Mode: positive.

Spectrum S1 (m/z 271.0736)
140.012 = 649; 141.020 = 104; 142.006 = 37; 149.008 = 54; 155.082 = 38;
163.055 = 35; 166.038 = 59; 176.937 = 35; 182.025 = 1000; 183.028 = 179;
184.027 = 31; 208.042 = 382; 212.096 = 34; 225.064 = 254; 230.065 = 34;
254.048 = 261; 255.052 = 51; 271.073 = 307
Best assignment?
Likely 3-(Cystein-S-yl)paracetamol, CC(=O)Nc1ccc(O)c(SCC(N)C(=O)O)c1 (C11H14N2O4S, [M+H]+). Class: Carboxylic acids and derivatives. It comes off at 0.7 min.
Candidates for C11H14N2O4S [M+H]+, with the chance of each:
3-(Cystein-S-yl)paracetamol, CC(=O)Nc1ccc(O)c(SCC(N)C(=O)O)c1 (0.74)
not listed (0.26)
Fragment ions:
m/z 141.020 C3H9O4S+
m/z 182.025 C8H8NO2S+ (piece *Sc1cc(NC(C)=O)ccc1O)
m/z 208.042 C10H10NO2S+
m/z 254.048 C11H12NO4S+
m/z 271.073 precursor

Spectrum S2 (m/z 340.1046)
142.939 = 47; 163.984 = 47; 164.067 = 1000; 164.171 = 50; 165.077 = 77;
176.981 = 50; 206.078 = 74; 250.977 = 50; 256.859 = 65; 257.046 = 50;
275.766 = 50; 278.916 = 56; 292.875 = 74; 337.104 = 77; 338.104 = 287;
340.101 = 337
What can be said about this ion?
Tentative composition C15H18NO8+. This scan alone may not settle the call. It comes off at 0.8 min.
Fragment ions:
m/z 165.077 C6H13O5+
m/z 257.046 C14H9O5+
m/z 340.101 precursor

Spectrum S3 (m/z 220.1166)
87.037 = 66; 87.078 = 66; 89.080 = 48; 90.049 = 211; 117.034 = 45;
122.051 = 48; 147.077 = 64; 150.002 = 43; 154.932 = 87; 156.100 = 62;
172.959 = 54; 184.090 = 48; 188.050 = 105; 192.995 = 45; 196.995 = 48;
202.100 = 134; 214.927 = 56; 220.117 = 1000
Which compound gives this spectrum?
Ion formula C9H18NO5+; adduct and structure open. This scan alone may not settle the call. It comes off at 0.9 min.

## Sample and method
Species: Homo sapiens
Mass spectrometer: maXis
Material: urine
Clinical group: healthy
Title: DrugMetabolism
Tags: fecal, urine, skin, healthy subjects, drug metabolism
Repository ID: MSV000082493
